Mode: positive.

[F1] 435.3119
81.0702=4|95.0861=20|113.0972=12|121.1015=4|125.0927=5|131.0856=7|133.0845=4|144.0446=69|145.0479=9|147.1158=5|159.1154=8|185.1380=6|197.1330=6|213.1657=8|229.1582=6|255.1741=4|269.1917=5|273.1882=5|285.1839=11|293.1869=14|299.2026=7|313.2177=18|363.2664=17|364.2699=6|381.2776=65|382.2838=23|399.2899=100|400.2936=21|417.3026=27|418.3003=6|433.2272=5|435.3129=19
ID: Ion formula C26H43O5+; adduct and structure open. Observed at 246 s.

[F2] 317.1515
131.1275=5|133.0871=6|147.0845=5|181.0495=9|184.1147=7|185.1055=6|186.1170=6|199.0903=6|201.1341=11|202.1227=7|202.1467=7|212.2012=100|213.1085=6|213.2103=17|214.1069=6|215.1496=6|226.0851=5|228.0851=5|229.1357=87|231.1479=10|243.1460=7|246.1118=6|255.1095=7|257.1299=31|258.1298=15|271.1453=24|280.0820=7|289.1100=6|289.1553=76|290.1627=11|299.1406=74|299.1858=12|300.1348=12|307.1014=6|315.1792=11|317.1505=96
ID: Ion C17H21N2O4+, likely [M+H]+ of C17H20N2O4; structure open. This scan alone may not settle the call. Observed at 242 s.
Annotated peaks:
  181.0495: C9H9O4+
  202.1227: C13H16NO+
  229.1357: C14H17N2O+ (loss of C3H4O3)
  257.1299: C15H17N2O2+ (loss of C2H4O2)
  271.1453: C16H19N2O2+ (loss of CH2O2)
  289.1553: C16H21N2O3+ (loss of CO)
  299.1406: C17H19N2O3+ (loss of H2O)
  317.1505: precursor

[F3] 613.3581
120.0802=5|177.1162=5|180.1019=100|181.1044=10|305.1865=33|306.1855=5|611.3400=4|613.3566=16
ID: Tentative composition C33H49N4O7+. Observed at 242 s.
Annotated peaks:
  180.1019: C10H14NO2+
  305.1865: C17H25N2O3+
  613.3566: precursor

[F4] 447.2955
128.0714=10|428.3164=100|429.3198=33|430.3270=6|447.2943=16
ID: Tentative composition C21H44NaO8+. This ion alone may not settle the call. Some main peaks are unassigned, so the spectrum may be mixed. Observed at 242 s.

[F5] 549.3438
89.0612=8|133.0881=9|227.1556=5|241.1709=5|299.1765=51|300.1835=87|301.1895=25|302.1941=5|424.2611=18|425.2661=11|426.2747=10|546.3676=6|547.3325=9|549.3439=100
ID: Ion C32H45N4O4+, likely [M+H]+ of C32H44N4O4; structure open. Class: Tetrapyrroles and derivatives. This scan alone may not settle the call. Observed at 246 s.
Annotated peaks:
  227.1556: C15H19N2+
  241.1709: C16H21N2+
  299.1765: C18H23N2O2+
  300.1835: C18H24N2O2+•
  424.2611: C25H34N3O3+
  426.2747: C25H36N3O3+
  549.3439: precursor

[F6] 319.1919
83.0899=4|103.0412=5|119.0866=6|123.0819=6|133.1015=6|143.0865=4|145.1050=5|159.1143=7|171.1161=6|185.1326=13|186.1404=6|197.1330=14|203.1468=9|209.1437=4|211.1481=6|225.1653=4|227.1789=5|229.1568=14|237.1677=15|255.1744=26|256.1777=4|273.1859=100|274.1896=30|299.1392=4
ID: Tentative composition C19H27O4+. Observed at 250 s.
Annotated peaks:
  119.0866: C9H11+
  123.0819: C8H11O+
  133.1015: C10H13+
  143.0865: C11H11+
  185.1326: C14H17+
  197.1330: C15H17+
  211.1481: C16H19+
  225.1653: C17H21+ (loss of C2H6O4)
  255.1744: C18H23O+ (loss of CH2O2 + H2O)
  273.1859: C18H25O2+ (loss of CH2O2)

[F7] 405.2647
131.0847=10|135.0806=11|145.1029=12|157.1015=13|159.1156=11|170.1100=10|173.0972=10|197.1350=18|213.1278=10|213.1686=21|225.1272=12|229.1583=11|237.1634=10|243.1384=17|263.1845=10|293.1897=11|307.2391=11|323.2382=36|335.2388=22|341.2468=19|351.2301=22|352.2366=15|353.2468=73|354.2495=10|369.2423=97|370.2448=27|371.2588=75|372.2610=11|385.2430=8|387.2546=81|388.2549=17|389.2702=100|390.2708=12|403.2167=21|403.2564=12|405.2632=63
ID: Tentative composition C24H37O5+. Observed at 241 s.

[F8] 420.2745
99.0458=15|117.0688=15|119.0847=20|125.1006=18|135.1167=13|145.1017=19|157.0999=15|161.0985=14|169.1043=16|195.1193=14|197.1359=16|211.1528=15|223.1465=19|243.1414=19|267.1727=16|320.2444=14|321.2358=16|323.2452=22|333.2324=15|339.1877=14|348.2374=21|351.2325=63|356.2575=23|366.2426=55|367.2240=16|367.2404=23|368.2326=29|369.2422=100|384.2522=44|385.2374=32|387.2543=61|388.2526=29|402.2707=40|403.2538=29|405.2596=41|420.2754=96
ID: Tentative composition C24H38NO5+. Observed at 244 s.

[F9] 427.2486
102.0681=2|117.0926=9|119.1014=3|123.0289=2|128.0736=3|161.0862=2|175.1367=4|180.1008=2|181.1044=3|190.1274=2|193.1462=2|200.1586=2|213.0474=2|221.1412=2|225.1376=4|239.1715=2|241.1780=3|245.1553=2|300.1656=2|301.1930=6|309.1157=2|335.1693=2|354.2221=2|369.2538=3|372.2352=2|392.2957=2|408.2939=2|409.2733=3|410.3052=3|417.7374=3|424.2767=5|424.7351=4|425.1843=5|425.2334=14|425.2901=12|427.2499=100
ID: Tentative composition C26H35O5+. This scan alone may not settle the call. Observed at 245 s.

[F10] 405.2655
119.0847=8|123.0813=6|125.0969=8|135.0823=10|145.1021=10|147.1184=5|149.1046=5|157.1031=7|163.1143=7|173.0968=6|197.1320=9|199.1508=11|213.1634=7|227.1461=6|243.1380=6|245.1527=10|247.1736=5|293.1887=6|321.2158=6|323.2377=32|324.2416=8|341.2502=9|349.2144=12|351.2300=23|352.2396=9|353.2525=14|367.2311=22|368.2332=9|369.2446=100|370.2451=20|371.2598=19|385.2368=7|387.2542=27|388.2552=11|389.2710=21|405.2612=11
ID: Ion formula C24H37O5+; adduct and structure open. This scan alone may not settle the call. Observed at 242 s.

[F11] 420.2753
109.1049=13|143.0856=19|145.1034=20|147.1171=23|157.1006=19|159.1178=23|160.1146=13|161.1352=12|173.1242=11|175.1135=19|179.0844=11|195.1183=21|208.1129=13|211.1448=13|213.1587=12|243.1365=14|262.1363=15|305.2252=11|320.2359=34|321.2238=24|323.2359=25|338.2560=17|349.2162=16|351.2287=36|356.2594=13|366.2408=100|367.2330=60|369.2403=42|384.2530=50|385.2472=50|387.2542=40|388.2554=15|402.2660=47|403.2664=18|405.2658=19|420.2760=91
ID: Ion formula C24H38NO5+; adduct and structure open. Observed at 243 s.

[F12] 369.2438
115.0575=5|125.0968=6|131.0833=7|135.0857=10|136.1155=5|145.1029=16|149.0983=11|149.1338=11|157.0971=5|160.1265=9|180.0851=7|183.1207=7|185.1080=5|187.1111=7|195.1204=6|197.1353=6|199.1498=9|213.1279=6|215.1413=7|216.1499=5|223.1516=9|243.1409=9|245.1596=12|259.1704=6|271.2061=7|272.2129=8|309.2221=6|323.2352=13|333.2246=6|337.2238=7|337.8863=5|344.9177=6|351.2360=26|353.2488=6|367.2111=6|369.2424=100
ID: Tentative composition C24H33O3+. Observed at 245 s.

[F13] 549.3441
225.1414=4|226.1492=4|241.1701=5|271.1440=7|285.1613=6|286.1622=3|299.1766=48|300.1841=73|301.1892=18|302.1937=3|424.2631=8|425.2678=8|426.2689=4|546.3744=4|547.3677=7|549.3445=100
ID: Ion C32H45N4O4+, likely [M+H]+ of C32H44N4O4; structure open. Class: Tetrapyrroles and derivatives. This scan alone may not settle the call. Observed at 249 s.
Annotated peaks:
  241.1701: C16H21N2+
  271.1440: C16H19N2O2+
  285.1613: C17H21N2O2+
  299.1766: C18H23N2O2+
  300.1841: C18H24N2O2+•
  425.2678: C25H35N3O3+•
  549.3445: precursor

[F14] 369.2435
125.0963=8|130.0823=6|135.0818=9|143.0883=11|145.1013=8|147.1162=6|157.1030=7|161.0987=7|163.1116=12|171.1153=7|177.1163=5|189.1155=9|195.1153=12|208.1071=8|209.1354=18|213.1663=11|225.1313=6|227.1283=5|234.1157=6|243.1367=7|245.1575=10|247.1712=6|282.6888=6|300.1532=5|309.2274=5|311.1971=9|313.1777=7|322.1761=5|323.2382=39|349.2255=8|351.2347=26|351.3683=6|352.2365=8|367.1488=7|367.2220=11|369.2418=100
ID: Tentative composition C24H33O3+. Observed at 243 s.

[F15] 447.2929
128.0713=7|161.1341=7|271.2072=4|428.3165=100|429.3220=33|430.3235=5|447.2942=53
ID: Tentative composition C21H44NaO8+. This ion alone may not settle the call. Some main peaks are unassigned, so the spectrum may be mixed. Observed at 244 s.

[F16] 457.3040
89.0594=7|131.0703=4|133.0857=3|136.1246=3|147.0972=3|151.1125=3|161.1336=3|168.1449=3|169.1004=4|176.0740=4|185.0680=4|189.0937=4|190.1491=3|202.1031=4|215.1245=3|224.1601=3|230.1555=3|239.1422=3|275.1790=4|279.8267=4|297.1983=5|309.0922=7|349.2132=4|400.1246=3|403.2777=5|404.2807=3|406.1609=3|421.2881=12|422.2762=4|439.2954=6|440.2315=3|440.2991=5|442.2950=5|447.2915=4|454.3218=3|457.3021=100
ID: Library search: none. No formula scored well. Mass differences fit H2O to 439.2954. Small ions: 161.1336 C12H17+, 89.0594 C4H9O2+. Observed at 247 s.

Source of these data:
Organism: Homo sapiens
MS platform: maXis
Study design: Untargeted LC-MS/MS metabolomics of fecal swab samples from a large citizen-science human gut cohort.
Clinical group: unhealthy (not otherwise specified)
Material: feces
Extract: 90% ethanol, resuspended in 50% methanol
Project: AmericanGut3K dataset
Tags: Fecal
